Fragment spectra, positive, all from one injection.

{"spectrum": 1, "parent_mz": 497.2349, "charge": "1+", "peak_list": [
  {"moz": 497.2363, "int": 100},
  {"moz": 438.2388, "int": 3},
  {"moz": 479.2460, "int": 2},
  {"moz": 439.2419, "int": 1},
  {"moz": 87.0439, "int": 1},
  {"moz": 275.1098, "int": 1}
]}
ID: Ion formula C20H42KO11+; adduct and structure open. Another ion of the same compound would help confirm this. Retention 3.0 min.

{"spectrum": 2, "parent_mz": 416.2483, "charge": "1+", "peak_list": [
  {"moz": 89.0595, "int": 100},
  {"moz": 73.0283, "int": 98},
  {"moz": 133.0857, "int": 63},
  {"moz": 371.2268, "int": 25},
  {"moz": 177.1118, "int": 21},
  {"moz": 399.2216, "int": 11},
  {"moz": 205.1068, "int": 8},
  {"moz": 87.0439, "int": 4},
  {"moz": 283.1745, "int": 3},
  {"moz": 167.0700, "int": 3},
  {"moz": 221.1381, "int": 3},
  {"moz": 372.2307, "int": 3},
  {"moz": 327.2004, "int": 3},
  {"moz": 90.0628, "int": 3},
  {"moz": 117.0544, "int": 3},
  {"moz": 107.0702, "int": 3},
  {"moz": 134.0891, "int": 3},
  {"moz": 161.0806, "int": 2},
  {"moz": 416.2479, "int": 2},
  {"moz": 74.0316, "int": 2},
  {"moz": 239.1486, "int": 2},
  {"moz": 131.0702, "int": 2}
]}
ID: Ion C17H38NO10+, likely [M+NH4]+ of C17H34O10; structure open. Likely class: Carboxylic acids and derivatives. Confidence 0.89. Retention 3.0 min.
Fragment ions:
- 416.2479 C17H38NO10+ (precursor)
- 399.2216 C17H35O10+ (NH3 lost)
- 371.2268 C16H35O9+ (CH3NO lost)
- 205.1068 C9H17O5+
- 177.1118 C8H17O4+
- 133.0857 C6H13O3+
- 89.0595 C4H9O2+
- 87.0439 C4H7O2+
- 73.0283 C3H5O2+
Possible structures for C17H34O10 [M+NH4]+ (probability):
- O=COCCOCCOCCOCCOCCOCCOCCOCCO (in silico), p=0.21
- other, p=0.79

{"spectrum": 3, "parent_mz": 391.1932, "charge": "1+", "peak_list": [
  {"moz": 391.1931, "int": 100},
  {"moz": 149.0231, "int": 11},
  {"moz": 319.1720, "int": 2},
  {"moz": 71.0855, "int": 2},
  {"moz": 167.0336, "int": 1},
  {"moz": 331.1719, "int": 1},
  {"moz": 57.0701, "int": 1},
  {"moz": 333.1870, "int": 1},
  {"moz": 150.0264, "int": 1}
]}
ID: Mass differences fit C2H4O2 to 331.1719. Candidate ion formulas, none certain: C22H31O4S+, score 0.52. If C22H31O4S+: peaks explained: 333.1870 C20H29O2S+, 331.1719 C20H27O2S+, 319.1720 C19H27O2S+, 167.0336 C8H7O4+, 149.0231 C8H5O3+, 71.0855 C5H11+, 57.0701 C4H9+. Retention 3.1 min.

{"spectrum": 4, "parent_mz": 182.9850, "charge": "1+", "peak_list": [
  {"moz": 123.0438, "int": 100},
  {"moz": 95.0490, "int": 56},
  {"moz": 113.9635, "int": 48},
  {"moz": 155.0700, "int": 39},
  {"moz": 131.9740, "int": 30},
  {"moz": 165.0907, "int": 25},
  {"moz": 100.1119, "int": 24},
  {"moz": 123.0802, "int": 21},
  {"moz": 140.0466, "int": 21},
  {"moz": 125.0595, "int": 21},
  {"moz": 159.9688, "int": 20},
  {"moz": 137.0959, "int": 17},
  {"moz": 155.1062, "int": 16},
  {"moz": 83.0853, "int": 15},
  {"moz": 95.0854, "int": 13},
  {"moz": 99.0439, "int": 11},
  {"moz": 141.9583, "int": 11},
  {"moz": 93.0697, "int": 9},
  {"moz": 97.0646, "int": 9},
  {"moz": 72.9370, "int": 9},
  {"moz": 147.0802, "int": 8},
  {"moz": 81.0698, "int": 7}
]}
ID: Likely iron adduct ion: FeC5H7N2O2+. A better scan would help confirm this. Confidence 0.92. Retention 3.1 min.

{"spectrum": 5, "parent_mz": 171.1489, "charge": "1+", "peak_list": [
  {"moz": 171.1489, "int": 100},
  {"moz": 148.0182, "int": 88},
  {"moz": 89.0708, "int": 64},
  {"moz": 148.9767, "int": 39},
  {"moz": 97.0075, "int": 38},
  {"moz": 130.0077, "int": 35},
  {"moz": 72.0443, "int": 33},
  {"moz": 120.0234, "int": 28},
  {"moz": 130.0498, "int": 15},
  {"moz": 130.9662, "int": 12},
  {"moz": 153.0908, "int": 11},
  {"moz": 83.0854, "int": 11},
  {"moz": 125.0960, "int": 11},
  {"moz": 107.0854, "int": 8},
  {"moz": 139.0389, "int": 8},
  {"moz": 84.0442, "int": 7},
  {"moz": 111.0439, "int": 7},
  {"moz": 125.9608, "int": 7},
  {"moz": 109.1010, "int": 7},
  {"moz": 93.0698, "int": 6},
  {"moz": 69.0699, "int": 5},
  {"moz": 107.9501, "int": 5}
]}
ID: Tentative composition C9H19N2O+. A better scan would help confirm this. Much of the strong signal is not assigned to this ion. Retention 3.1 min.

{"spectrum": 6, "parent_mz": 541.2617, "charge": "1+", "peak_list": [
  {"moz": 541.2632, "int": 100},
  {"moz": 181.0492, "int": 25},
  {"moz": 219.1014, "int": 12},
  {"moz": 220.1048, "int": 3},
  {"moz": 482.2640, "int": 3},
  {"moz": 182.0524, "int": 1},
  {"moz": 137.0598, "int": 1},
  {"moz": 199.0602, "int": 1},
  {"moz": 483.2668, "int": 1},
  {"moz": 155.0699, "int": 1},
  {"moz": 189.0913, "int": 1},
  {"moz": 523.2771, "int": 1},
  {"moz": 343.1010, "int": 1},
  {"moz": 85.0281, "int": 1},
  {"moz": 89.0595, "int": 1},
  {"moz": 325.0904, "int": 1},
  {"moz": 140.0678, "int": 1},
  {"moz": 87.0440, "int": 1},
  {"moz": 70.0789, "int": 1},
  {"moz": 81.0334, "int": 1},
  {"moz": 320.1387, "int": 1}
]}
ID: [M+K]+ of C22H46O12, probably undecaethylene glycol, OCCOCCOCCOCCOCCOCCOCCOCCOCCOCCOCCO. Likely class: Organooxygen compounds. Another ion of the same compound would help confirm this. Confidence 0.88. Retention 3.1 min.
Fragment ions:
- 541.2632 C22H46KO12+ (precursor)
- 219.1014 C13H15O3+
- 199.0602 C9H11O5+
- 181.0492 C9H9O4+
- 137.0598 C8H9O2+

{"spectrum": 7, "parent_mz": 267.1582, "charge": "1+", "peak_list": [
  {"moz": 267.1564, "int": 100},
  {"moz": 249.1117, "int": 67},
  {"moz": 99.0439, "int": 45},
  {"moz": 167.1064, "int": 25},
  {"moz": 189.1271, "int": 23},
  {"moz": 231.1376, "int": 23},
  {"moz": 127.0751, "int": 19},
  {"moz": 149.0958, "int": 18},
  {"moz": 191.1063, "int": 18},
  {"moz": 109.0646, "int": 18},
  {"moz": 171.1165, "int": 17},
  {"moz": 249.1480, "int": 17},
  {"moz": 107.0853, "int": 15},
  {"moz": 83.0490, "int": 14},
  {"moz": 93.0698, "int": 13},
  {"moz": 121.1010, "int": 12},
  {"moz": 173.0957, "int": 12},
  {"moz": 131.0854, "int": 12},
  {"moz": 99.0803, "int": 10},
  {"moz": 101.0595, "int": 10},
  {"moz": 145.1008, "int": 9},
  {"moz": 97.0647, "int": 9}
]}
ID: Mass differences fit H2O to 249.1480, 2 H2O to 231.1376, C6H10O4 to 121.1010. Low-mass fragments fit 167.1064 C10H15O2+, 149.0958 C10H13O+, 145.1008 C11H13+, 131.0854 C10H11+, 127.0751 C7H11O2+, 121.1010 C9H13+, 109.0646 C7H9O+, 107.0853 C8H11+, 101.0595 C5H9O2+, 99.0803 C6H11O+, 99.0439 C5H7O2+, 97.0647 C6H9O+, 93.0698 C7H9+, 83.0490 C5H7O+. Retention 3.1 min.

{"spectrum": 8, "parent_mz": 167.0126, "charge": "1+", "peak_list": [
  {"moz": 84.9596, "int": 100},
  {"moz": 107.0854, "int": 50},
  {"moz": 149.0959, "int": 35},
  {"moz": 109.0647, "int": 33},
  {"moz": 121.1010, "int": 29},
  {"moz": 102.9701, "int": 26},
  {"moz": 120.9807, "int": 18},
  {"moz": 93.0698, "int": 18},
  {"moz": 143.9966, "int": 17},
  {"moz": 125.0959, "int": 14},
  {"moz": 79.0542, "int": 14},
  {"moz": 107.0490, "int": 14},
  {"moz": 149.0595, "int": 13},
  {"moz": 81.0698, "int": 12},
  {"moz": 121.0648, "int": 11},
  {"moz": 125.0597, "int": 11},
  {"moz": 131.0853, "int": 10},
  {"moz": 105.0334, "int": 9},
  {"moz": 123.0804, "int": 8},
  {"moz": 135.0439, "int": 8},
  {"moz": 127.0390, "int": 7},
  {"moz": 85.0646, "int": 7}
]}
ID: Likely calcium adduct ion: CaC5H7N2O2+. Confidence 0.54. Retention 3.2 min.

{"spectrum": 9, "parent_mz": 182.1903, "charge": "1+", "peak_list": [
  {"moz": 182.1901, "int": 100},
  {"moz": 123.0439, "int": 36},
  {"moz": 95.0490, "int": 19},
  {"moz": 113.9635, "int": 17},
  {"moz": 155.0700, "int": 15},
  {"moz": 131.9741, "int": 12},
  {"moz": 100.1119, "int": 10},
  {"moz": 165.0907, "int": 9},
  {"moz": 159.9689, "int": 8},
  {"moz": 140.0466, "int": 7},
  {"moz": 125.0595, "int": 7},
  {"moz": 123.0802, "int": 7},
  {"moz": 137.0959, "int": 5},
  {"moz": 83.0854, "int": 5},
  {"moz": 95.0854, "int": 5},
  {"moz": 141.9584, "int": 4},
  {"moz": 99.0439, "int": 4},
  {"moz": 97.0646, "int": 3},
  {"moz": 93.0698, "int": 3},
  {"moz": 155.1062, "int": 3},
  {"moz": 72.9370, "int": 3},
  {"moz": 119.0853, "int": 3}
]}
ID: Tentative composition C12H24N+. Retention 3.2 min.

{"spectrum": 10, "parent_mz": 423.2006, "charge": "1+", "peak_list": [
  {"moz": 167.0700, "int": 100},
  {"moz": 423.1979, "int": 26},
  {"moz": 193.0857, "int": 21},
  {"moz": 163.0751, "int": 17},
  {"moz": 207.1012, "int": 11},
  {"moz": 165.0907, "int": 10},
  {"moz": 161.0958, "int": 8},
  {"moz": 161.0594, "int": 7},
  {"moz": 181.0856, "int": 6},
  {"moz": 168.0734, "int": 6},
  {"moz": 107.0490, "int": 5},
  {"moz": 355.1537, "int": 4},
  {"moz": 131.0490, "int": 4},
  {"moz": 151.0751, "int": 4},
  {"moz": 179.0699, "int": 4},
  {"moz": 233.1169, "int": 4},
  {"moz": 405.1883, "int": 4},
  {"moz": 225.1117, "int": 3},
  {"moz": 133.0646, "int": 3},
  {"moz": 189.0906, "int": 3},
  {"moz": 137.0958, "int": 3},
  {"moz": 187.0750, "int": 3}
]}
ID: Tentatively 5,5'-Dimethoxysecoisolariciresinol, COc1cc(CC(CO)C(CO)Cc2cc(OC)c(O)c(OC)c2)cc(OC)c1O (C22H30O8, [M+H]+). Likely class: Dibenzylbutane lignans. Confidence 0.55. Retention 3.2 min.
Fragment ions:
- 423.1979 C22H31O8+ (precursor)
- 355.1537 C21H23O5+ (CH8O3 lost)
- 207.1012 C12H15O3+
- 193.0857 C11H13O3+
- 181.0856 C10H13O3+
- 167.0700 C9H11O3+
- 165.0907 C10H13O2+
- 163.0751 C10H11O2+
- 161.0958 C11H13O+
- 161.0594 C10H9O2+
- 131.0490 C9H7O+
- 107.0490 C7H7O+
Possible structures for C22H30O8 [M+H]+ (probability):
- 5,5'-Dimethoxysecoisolariciresinol, COc1cc(CC(CO)C(CO)Cc2cc(OC)c(O)c(OC)c2)cc(OC)c1O, p=0.55
- COc1cc(CC(O)C(O)CC(O)CCc2cc(OC)c(O)c(OC)c2)ccc1O, p=0.04
- other, p=0.41

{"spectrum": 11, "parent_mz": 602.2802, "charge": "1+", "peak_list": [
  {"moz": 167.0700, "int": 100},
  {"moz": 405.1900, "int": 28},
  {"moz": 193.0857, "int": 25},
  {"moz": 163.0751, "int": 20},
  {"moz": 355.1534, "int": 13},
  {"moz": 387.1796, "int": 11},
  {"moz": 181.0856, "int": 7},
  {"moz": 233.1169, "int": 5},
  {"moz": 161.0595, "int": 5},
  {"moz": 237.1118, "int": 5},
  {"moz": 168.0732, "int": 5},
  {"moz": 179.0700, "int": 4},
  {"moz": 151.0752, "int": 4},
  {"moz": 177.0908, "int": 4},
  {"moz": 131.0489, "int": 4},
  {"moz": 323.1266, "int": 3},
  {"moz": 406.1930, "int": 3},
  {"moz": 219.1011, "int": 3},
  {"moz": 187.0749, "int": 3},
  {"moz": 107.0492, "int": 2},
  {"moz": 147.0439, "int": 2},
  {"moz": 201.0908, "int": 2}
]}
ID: Tentatively COc1cc(CC(CO)C(COC2OC(CO)C(O)C(O)C2O)Cc2cc(OC)c(O)c(OC)c2)cc(OC)c1O or a related isomer (C28H40O13, [M+NH4]+). Likely class: Lignan glycosides. Confidence 0.51. Retention 3.2 min.
Fragment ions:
- 405.1900 C22H29O7+
- 237.1118 C13H17O4+
- 233.1169 C14H17O3+
- 193.0857 C11H13O3+
- 181.0856 C10H13O3+
- 179.0700 C10H11O3+
- 167.0700 C9H11O3+
- 163.0751 C10H11O2+
- 161.0595 C10H9O2+
Possible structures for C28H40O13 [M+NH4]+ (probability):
- COc1cc(CC(CO)C(COC2OC(CO)C(O)C(O)C2O)Cc2cc(OC)c(O)c(OC)c2)cc(OC)c1O, p=0.23
- COCC(Cc1cc(OC)c(O)c(OC)c1)C(COC1OC(CO)C(O)C(O)C1O)Cc1cc(O)c(O)c(OC)c1, p=0.04
- COc1cc(CC(CO)C(CO)Cc2cc(OC)c(OC3OC(CO)C(O)C(O)C3O)c(OC)c2)cc(OC)c1O, p=0.03
- other, p=0.70

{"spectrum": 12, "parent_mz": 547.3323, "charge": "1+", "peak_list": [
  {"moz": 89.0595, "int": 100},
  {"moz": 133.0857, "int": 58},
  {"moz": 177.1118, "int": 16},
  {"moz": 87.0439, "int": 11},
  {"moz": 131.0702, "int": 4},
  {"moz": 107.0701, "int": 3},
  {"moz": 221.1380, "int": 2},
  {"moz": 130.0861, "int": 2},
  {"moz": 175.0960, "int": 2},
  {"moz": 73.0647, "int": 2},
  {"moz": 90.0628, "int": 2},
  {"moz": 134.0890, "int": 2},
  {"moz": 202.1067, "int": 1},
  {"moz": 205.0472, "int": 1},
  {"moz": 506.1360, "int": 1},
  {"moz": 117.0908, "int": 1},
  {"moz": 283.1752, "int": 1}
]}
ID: [M+H]+ of C24H50O13, probably dodecaethylene glycol, OCCOCCOCCOCCOCCOCCOCCOCCOCCOCCOCCOCCO. Likely class: Organooxygen compounds. Confidence 0.84. Retention 3.2 min.
Fragment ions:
- 177.1118 C8H17O4+
- 133.0857 C6H13O3+
- 89.0595 C4H9O2+
- 87.0439 C4H7O2+
Possible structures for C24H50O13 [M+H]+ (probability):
- dodecaethylene glycol, OCCOCCOCCOCCOCCOCCOCCOCCOCCOCCOCCOCCO, p=0.84
- other, p=0.16

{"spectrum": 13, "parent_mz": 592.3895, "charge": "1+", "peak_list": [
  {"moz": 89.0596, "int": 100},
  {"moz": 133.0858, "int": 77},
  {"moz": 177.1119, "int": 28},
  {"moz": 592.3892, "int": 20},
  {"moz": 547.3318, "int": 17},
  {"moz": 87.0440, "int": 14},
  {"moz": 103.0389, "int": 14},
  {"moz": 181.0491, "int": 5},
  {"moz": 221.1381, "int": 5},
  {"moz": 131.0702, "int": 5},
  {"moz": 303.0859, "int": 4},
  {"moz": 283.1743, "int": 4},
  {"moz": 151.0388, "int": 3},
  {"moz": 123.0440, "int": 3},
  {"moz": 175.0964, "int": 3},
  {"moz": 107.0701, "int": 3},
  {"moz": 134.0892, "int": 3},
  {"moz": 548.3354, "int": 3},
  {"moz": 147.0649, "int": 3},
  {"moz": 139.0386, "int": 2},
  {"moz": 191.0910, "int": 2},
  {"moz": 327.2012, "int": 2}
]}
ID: Ion C26H58NO13+, likely [M+NH4]+ of C26H54O13; structure open. Confidence 0.76. Retention 3.2 min.
Fragment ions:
- 592.3892 C26H58NO13+ (precursor)
- 547.3318 C24H51O13+ (C2H7N lost)
- 221.1381 C10H21O5+
- 181.0491 C9H9O4+
- 177.1119 C8H17O4+
- 133.0858 C6H13O3+
- 131.0702 C6H11O3+
- 103.0389 C4H7O3+
- 89.0596 C4H9O2+
- 87.0440 C4H7O2+
Possible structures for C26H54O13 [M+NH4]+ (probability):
- CCOCCOCCOCCOCCOCCOCCOCCOCCOCCOCCOCCOCCO, p=0.43
- OCCOCCOCCOCCOCCOCCCCOCCOCCOCCOCCOCCOCCO, p=0.05
- other, p=0.52

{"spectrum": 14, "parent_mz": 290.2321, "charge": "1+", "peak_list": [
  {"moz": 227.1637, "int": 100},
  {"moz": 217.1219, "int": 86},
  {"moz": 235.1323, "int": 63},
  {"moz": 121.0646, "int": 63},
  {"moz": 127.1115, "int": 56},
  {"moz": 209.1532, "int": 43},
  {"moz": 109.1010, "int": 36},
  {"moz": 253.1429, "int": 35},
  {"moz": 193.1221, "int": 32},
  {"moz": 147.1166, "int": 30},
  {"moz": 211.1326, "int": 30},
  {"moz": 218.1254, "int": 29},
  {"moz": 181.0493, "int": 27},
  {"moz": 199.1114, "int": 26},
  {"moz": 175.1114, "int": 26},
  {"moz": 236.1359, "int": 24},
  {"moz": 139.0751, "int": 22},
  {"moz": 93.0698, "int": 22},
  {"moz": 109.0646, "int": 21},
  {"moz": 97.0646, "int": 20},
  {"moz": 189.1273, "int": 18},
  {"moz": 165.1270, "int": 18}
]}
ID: Tentative composition C15H32NO4+. Confidence 0.63. Retention 3.2 min.
Fragment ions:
- 227.1637 C13H23O3+ (C2H9NO lost)
- 209.1532 C13H21O2+ (C2H11NO2 lost)
- 147.1166 C11H15+
- 139.0751 C8H11O2+
- 127.1115 C8H15O+
- 121.0646 C8H9O+
- 109.1010 C8H13+
- 109.0646 C7H9O+
- 97.0646 C6H9O+
- 93.0698 C7H9+

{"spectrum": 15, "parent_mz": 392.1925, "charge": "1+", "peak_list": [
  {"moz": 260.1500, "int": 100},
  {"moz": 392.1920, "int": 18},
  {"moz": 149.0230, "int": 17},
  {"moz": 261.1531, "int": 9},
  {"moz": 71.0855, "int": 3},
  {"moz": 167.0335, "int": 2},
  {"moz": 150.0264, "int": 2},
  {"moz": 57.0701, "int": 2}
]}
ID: Likely magnesium adduct ion: MgC16H33N2O5Cl+. Confidence 0.54. Retention 3.3 min.

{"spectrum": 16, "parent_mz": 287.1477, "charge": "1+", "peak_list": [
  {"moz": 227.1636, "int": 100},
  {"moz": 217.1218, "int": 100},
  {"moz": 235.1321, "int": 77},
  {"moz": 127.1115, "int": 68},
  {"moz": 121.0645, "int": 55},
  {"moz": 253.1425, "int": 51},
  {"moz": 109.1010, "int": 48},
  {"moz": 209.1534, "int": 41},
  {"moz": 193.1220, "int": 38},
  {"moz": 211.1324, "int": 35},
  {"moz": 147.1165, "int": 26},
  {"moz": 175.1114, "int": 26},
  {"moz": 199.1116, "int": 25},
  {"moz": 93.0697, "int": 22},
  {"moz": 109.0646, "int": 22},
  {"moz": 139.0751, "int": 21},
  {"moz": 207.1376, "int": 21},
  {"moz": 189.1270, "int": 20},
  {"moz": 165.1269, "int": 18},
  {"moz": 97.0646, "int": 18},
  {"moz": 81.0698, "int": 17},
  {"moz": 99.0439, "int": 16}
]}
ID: Tentative composition C14H23O6+. Another ion of the same compound would help confirm this. Confidence 0.90. Retention 3.3 min.
Fragment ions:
- 211.1324 C12H19O3+ (C2H4O3 lost)
- 209.1534 C13H21O2+ (CH2O4 lost)
- 207.1376 C13H19O2+ (CH4O4 lost)
- 193.1220 C12H17O2+ (C2H6O4 lost)
- 189.1270 C13H17O+ (CH6O5 lost)
- 175.1114 C12H15O+
- 165.1269 C11H17O+
- 147.1165 C11H15+
- 139.0751 C8H11O2+
- 127.1115 C8H15O+
- 121.0645 C8H9O+
- 109.1010 C8H13+
- 109.0646 C7H9O+
- 99.0439 C5H7O2+
- 97.0646 C6H9O+
- 93.0697 C7H9+
- 81.0698 C6H9+

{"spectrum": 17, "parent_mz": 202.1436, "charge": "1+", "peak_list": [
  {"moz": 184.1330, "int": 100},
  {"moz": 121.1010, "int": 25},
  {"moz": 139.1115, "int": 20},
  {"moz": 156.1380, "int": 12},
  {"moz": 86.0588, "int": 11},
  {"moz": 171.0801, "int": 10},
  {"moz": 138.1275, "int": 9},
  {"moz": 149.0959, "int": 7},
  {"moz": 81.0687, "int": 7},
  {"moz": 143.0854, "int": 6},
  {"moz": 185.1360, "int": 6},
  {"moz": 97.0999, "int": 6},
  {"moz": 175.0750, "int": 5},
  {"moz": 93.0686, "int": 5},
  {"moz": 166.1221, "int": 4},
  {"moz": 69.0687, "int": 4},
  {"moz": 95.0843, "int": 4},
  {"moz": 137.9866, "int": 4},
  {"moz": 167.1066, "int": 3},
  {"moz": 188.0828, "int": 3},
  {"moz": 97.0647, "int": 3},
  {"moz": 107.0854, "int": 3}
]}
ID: Tentatively 10-amino-10-oxodecanoic acid, NC(=O)CCCCCCCCC(=O)O (C10H19NO3, [M+H]+). Likely class: Fatty Acyls. Confidence 0.60. Retention 3.3 min.
Fragment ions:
- 184.1330 C10H18NO2+ (H2O lost)
- 166.1221 C10H16NO+ (2 H2O lost)
- 156.1380 C9H18NO+ (CH2O2 lost)
- 149.0959 C10H13O+ (2 H2O + NH3 lost)
- 139.1115 C9H15O+ (CH5NO2 lost)
- 138.1275 C9H16N+ (CH2O2 + H2O lost)
- 121.1010 C9H13+ (CH7NO3 lost)
Possible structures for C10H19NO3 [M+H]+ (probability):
- 10-amino-10-oxodecanoic acid, NC(=O)CCCCCCCCC(=O)O, p=0.60
- 8-amino-3,6-dimethyl-8-oxooctanoic acid, CC(CCC(C)CC(=O)O)CC(N)=O, p=0.08
- other, p=0.32

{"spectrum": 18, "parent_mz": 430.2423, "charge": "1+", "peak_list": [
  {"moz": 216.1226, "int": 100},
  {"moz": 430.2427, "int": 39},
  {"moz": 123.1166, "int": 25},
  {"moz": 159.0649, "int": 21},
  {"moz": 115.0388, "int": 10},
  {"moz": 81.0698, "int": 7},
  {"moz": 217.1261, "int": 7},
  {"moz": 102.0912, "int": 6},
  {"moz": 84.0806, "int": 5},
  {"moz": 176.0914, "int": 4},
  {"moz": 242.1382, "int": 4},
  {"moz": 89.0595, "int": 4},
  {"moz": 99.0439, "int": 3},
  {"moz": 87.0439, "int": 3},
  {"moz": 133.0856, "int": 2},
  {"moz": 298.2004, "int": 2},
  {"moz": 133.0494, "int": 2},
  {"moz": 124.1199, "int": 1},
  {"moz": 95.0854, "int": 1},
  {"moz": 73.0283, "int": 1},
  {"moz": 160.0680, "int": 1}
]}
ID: [M+H]+ of C21H35NO8, probably COC(=O)CCC(=O)OCCN1C(C)(C)CC(OC(=O)CCC(=O)OC)CC1(C)C. Likely class: Carboxylic acids and derivatives. Confidence 0.78. Retention 3.3 min.
Fragment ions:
- 430.2427 C21H36NO8+ (precursor)
- 216.1226 C10H18NO4+
- 176.0914 C7H14NO4+
- 159.0649 C7H11O4+
- 123.1166 C9H15+
- 115.0388 C5H7O3+
- 102.0912 C5H12NO+
- 84.0806 C5H10N+ tetrahydropyridinium (piperidine type)
- 81.0698 C6H9+
Possible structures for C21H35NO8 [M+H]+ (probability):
- COC(=O)CCC(=O)OCCN1C(C)(C)CC(OC(=O)CCC(=O)OC)CC1(C)C, p=0.78
- other, p=0.22

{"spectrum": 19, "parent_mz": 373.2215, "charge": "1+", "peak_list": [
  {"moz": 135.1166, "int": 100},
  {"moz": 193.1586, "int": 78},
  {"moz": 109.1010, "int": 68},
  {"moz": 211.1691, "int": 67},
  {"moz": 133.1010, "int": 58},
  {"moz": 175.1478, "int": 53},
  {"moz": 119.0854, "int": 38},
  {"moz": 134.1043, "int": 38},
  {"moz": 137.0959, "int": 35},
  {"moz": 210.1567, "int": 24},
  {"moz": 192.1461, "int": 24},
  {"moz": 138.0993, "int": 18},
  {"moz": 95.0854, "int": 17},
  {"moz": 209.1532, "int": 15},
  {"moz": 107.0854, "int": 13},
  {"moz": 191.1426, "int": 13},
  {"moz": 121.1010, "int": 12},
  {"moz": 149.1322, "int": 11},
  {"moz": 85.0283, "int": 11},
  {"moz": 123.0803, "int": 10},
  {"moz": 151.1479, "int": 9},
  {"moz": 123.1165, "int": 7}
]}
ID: Ion C19H33O7+, likely [M+H]+ of C19H32O7; structure open. Likely class: Fatty Acyls. Confidence 0.96. Retention 3.4 min.
Fragment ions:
- 211.1691 C13H23O2+
- 209.1532 C13H21O2+
- 193.1586 C13H21O+
- 191.1426 C13H19O+
- 175.1478 C13H19+
- 151.1479 C11H19+
- 149.1322 C11H17+
- 137.0959 C9H13O+
- 135.1166 C10H15+
- 133.1010 C10H13+
- 123.1165 C9H15+
- 123.0803 C8H11O+
- 121.1010 C9H13+
- 119.0854 C9H11+
- 109.1010 C8H13+
- 107.0854 C8H11+
- 95.0854 C7H11+
- 85.0283 C4H5O2+
Possible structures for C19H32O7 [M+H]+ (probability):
- CC1=CC(=O)CC(C)(C)C1CCC(C)OC1OC(CO)C(O)C(O)C1O, p=0.12
- other, p=0.88

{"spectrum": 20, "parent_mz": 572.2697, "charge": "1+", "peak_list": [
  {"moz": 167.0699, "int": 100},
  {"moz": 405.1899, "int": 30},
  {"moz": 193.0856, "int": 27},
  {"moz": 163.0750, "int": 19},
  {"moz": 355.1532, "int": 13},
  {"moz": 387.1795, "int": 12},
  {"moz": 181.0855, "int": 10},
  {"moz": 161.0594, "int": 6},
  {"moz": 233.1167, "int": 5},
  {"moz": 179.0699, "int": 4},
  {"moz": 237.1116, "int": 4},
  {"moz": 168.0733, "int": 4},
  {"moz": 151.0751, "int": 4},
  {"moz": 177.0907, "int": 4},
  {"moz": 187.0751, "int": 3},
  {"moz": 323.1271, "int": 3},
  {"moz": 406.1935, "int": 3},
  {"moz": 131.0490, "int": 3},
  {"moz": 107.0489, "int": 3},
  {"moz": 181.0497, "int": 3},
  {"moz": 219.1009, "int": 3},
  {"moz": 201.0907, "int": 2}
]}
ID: Tentatively Ssioriside, COc1cc(CC(CO)C(COC2OCC(O)C(O)C2O)Cc2cc(OC)c(O)c(OC)c2)cc(OC)c1O or a related isomer (C27H38O12, [M+NH4]+). Likely class: Lignan glycosides. Confidence 0.69. Retention 3.4 min.
Fragment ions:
- 405.1899 C22H29O7+
- 237.1116 C13H17O4+
- 233.1167 C14H17O3+
- 193.0856 C11H13O3+
- 181.0855 C10H13O3+
- 179.0699 C10H11O3+
- 167.0699 C9H11O3+
- 163.0750 C10H11O2+
- 161.0594 C10H9O2+
Possible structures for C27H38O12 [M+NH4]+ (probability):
- Ssioriside, COc1cc(CC(CO)C(COC2OCC(O)C(O)C2O)Cc2cc(OC)c(O)c(OC)c2)cc(OC)c1O, p=0.69
- other, p=0.31

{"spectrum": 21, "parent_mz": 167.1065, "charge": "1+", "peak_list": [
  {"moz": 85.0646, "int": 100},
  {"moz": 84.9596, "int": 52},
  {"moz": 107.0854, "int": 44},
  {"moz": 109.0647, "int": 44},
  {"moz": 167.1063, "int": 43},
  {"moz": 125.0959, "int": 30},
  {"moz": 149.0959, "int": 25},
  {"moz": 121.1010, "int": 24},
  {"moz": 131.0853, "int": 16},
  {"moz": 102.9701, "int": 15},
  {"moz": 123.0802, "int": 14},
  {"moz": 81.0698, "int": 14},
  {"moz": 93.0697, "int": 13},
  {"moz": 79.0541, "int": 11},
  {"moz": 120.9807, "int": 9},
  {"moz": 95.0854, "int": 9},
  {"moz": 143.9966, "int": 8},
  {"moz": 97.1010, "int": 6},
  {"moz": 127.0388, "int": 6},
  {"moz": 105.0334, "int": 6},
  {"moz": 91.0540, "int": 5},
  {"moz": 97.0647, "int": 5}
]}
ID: Ion C10H15O2+, likely [M+H]+ of C10H14O2; structure open. Confidence 0.82. Retention 3.4 min.
Fragment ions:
- 167.1063 C10H15O2+ (precursor)
- 149.0959 C10H13O+ (H2O lost)
- 131.0853 C10H11+ (2 H2O lost)
- 125.0959 C8H13O+ (C2H2O lost)
- 123.0802 C8H11O+ (C2H4O lost)
- 121.1010 C9H13+ (CH2O2 lost)
- 109.0647 C7H9O+ (C3H6O lost)
- 107.0854 C8H11+ (C2H4O2 lost)
- 105.0334 C7H5O+ (C3H10O lost)
- 97.1010 C7H13+ (C3H2O2 lost)
- 97.0647 C6H9O+ (C4H6O lost)
- 95.0854 C7H11+ (C3H4O2 lost)
- 93.0697 C7H9+ (C3H6O2 lost)
- 91.0540 C7H7+ (C3H8O2 lost)
- 85.0646 C5H9O+ (C5H6O lost)
- 81.0698 C6H9+ (C4H6O2 lost)
- 79.0541 C6H7+ (C4H8O2 lost)

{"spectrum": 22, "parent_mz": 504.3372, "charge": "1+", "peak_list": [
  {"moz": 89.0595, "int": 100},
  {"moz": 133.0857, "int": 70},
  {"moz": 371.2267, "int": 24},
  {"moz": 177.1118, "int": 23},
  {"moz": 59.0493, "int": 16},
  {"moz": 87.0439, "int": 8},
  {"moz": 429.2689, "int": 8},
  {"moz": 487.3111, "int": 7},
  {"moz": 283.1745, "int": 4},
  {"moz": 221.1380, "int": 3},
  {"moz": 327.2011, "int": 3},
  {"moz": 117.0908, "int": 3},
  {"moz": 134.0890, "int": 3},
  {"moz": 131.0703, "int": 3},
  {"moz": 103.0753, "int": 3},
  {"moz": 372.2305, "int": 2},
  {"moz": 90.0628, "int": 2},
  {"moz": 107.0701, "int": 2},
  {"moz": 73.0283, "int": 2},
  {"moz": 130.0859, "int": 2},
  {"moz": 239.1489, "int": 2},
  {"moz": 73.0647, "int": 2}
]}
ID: Tentatively CCOCCOCCOCCOCCOCCOCCOCCOCCOCCOCCO (C22H46O11, [M+NH4]+). Likely class: Organooxygen compounds. Confidence 0.61. Retention 3.4 min.
Fragment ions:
- 487.3111 C22H47O11+ (NH3 lost)
- 429.2689 C19H41O10+ (C3H9NO lost)
- 371.2267 C16H35O9+
- 177.1118 C8H17O4+
- 133.0857 C6H13O3+
- 89.0595 C4H9O2+
- 87.0439 C4H7O2+
- 59.0493 C3H7O+
Possible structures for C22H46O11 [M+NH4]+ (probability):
- CCOCCOCCOCCOCCOCCOCCOCCOCCOCCOCCO, p=0.61
- OCCOCCOCCOCCOCCCCOCCOCCOCCOCCOCCO, p=0.03
- other, p=0.36

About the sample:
Source given for the study: built environment
Mass spectrometer: Q Exactive
Sample metadata: surface location: building_door_handle; setting: office building; extract: 50% ethanol; method: C18 positive ESI Q Exactive Plus; material: metal surface swab
Study: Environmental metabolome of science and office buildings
Keywords: built environment
Accession: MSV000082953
